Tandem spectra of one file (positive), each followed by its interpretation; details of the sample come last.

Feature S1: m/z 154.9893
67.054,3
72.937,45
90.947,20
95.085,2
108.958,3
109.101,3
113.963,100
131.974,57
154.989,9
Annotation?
Likely inorganic or metal-containing ion. Confidence 0.80. It comes off at 7.3 min.

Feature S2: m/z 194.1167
58.065,12 = C3H8N+
89.059,2
105.033,1
109.958,1
130.016,1
135.043,39 = C8H7O2+ (C3H9N lost)
138.065,3
141.969,2
149.059,2 = C9H9O2+ (C2H7N lost)
170.957,1
170.972,3
176.069,1
176.106,2 = C11H14NO+ (H2O lost)
194.116,100 = C11H16NO2+ precursor
What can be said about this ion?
Ion C11H16NO2+, likely [M]+ of C11H16NO2; structure open. Confidence 0.85. It comes off at 7.3 min.
Structure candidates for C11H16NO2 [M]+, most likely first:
(4-carboxyphenyl)methyl-trimethylazanium, C[N+](C)(C)Cc1ccc(C(=O)O)cc1 (0.51)
(3-carboxyphenyl)methyl-trimethylazanium, C[N+](C)(C)Cc1cccc(C(=O)O)c1 (0.06)
none of these (0.43)

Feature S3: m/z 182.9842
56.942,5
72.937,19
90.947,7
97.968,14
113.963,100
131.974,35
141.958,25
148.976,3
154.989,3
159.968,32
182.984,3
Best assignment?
Likely inorganic or metal-containing ion. Confidence 0.80. It comes off at 7.3 min.

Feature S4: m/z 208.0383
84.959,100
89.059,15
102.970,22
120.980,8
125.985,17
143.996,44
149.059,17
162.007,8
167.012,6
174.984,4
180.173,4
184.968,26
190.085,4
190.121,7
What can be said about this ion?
Probably not a sample metabolite as such: calcium adduct ion, CaC7H10N3O2+. Confidence 0.66. It comes off at 7.3 min.

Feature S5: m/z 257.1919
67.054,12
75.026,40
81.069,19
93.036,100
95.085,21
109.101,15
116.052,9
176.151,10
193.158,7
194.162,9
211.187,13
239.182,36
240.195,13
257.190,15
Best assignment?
Ion formula probably C14H26NO3+. What was isolated is the M+1 isotope of that ion. It comes off at 7.3 min.

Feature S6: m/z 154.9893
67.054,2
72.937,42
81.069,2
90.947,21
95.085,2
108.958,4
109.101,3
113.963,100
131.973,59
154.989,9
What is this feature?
Likely inorganic or metal-containing ion. Confidence 0.80. It comes off at 7.4 min.

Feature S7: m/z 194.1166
58.065,12 = C3H8N+
89.059,2
105.033,1
109.958,1
130.016,1
135.043,39 = C8H7O2+ (C3H9N lost)
138.065,3
141.969,2
149.059,2 = C9H9O2+ (C2H7N lost)
170.957,1
170.972,3
176.069,2
176.105,2 = C11H14NO+ (H2O lost)
194.116,100 = C11H16NO2+ precursor
What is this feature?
Ion C11H16NO2+, likely [M]+ of C11H16NO2; structure open. Confidence 0.84. It comes off at 7.4 min.
Structure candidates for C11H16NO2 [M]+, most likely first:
(4-carboxyphenyl)methyl-trimethylazanium, C[N+](C)(C)Cc1ccc(C(=O)O)cc1 (0.51)
(3-carboxyphenyl)methyl-trimethylazanium, C[N+](C)(C)Cc1cccc(C(=O)O)c1 (0.06)
none of these (0.43)

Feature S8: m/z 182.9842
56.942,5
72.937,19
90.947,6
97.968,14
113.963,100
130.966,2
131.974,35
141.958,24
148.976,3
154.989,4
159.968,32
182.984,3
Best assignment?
Likely inorganic or metal-containing ion. Confidence 0.80. It comes off at 7.4 min.

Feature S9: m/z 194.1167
58.065,13 = C3H8N+
89.059,3
105.033,1
109.958,1
130.016,2
135.043,38 = C8H7O2+ (C3H9N lost)
138.065,3
141.970,2
149.059,2 = C9H9O2+ (C2H7N lost)
170.957,1
170.972,3
176.070,1
176.105,2 = C11H14NO+ (H2O lost)
194.117,100 = C11H16NO2+ precursor
What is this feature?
Ion C11H16NO2+, likely [M]+ of C11H16NO2; structure open. Confidence 0.85. It comes off at 7.5 min.
Structure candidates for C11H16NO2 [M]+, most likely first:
(4-carboxyphenyl)methyl-trimethylazanium, C[N+](C)(C)Cc1ccc(C(=O)O)cc1 (0.51)
(3-carboxyphenyl)methyl-trimethylazanium, C[N+](C)(C)Cc1cccc(C(=O)O)c1 (0.06)
none of these (0.43)

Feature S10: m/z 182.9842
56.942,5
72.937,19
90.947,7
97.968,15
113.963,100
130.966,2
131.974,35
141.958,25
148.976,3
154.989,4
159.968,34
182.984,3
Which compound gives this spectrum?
Likely inorganic or metal-containing ion. Confidence 0.80. It comes off at 7.5 min.

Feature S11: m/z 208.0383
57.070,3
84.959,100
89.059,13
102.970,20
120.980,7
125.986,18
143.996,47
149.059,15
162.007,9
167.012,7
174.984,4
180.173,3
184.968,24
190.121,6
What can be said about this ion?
Probably not a sample metabolite as such: calcium adduct ion, CaC7H10N3O2+. Confidence 0.66. It comes off at 7.5 min.

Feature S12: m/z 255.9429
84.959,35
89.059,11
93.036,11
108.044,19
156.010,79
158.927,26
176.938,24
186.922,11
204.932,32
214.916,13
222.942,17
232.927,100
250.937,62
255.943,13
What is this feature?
Likely inorganic or metal-containing ion. A better scan would help confirm this. Confidence 0.78. It comes off at 7.5 min.

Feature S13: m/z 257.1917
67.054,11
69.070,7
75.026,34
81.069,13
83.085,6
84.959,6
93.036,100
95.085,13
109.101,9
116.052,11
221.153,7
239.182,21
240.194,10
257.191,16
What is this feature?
Probably not a sample metabolite as such: aluminium adduct ion, AlC13H28NO2+. Confidence 0.63. It comes off at 7.6 min.

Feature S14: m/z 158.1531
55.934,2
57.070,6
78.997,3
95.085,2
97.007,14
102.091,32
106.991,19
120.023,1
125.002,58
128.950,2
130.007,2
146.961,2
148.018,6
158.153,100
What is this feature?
Ion C9H20NO+, likely [M+H]+ of C9H19NO; structure open. It comes off at 7.6 min.

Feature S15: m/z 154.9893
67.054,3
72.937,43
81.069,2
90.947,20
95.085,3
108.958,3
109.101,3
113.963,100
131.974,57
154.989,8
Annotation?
Likely inorganic or metal-containing ion. Confidence 0.80. It comes off at 7.6 min.

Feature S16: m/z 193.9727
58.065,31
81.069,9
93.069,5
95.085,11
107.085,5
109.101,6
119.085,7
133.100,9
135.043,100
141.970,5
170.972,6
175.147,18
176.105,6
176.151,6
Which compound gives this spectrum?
Formula: undetermined. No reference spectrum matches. It comes off at 7.6 min.

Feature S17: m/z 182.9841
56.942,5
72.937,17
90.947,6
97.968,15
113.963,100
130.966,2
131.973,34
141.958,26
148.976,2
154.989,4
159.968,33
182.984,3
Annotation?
Likely inorganic or metal-containing ion. Confidence 0.80. It comes off at 7.6 min.

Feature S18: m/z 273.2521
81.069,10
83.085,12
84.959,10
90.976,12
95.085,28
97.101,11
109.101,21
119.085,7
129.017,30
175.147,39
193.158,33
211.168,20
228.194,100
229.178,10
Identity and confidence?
Precursor loses C2H7N to 228.194. Small ions: 97.101 C7H13+, 83.085 C6H11+. Candidate ion formulas, none certain: C15H33N2O2+, score 0.08. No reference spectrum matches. It comes off at 7.6 min.

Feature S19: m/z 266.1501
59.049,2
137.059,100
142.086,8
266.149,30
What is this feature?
Composition C13H25KNO2+; not identified further. This ion alone may not settle the call. It comes off at 7.6 min.

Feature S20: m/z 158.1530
57.070,7 = C4H9+
78.997,3
97.007,3
102.091,33 = C5H12NO+ (C4H8 lost)
106.991,16
125.002,14
128.950,2
158.153,100 = C9H20NO+ precursor
Which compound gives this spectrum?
Ion C9H20NO+, likely [M+H]+ of C9H19NO; structure open. Confidence 0.83. It comes off at 7.7 min.

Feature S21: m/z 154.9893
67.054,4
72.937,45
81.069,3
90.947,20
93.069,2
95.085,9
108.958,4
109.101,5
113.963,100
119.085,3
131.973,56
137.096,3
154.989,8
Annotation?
Likely inorganic or metal-containing ion. Confidence 0.80. It comes off at 7.7 min.

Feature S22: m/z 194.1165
58.065,13 = C3H8N+
81.069,4 = C6H9+
82.073,3
93.069,3 = C7H9+
95.085,4 = C7H11+ (C4H5NO2 lost)
96.088,4
110.104,3
120.088,5
134.104,4
135.043,38 = C8H7O2+ (C3H9N lost)
138.065,3
150.135,3
176.151,19
194.116,100 = C11H16NO2+ precursor
Identity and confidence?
Ion C11H16NO2+, likely [M+H]+ of C11H15NO2; structure open. Confidence 0.83. It comes off at 7.7 min.
Structure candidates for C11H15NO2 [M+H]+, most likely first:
1,3-Benzodioxolylbutanamine, CCC(N)Cc1ccc2c(c1)OCO2 (0.15)
none of these (0.85)

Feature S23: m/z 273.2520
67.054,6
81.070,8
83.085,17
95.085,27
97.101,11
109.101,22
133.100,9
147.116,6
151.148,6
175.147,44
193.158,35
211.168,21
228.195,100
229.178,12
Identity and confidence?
Precursor loses C2H7N to 228.195. Small ions: 97.101 C7H13+, 83.085 C6H11+, 67.054 C5H7+. Candidate ion formulas, none certain: C15H33N2O2+, score 0.14. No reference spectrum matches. It comes off at 7.7 min.

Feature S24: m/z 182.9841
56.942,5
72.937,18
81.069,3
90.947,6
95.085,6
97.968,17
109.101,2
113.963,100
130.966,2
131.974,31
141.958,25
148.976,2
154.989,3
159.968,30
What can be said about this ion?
Likely inorganic or metal-containing ion. Confidence 0.80. It comes off at 7.7 min.

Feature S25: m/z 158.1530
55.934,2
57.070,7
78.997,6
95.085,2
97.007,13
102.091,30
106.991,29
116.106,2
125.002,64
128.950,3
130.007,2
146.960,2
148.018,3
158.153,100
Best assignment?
Ion C9H20NO+, likely [M+H]+ of C9H19NO; structure open. It comes off at 7.8 min.

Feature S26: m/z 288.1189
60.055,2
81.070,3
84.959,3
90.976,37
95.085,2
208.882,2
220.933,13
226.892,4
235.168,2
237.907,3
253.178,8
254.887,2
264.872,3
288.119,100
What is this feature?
Composition C14H19NNaO4+; not identified further. This ion alone may not settle the call. It comes off at 7.8 min.

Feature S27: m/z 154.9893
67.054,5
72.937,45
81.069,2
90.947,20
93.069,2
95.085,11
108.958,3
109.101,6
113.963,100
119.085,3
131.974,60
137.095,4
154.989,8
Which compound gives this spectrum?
Likely inorganic or metal-containing ion. Confidence 0.80. It comes off at 7.8 min.

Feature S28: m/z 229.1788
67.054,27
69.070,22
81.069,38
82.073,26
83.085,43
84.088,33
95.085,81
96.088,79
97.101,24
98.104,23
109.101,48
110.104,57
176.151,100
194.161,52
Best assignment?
Ion C13H25O3+, likely [M+H]+ of C13H24O3; structure open. Much of the strong signal is not assigned to this ion. It comes off at 7.8 min.

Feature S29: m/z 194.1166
58.065,11 = C3H8N+
81.069,2 = C6H9+
89.059,3
95.085,3 = C7H11+ (C4H5NO2 lost)
96.088,3
110.104,2
120.088,3
134.104,3
135.043,39 = C8H7O2+ (C3H9N lost)
138.065,3
150.135,2
170.972,2
176.151,12
194.116,100 = C11H16NO2+ precursor
Identity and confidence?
Ion C11H16NO2+, likely [M+H]+ of C11H15NO2; structure open. Confidence 0.81. It comes off at 7.8 min.

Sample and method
Run type: pooled QC
Method: laboratory 30
Data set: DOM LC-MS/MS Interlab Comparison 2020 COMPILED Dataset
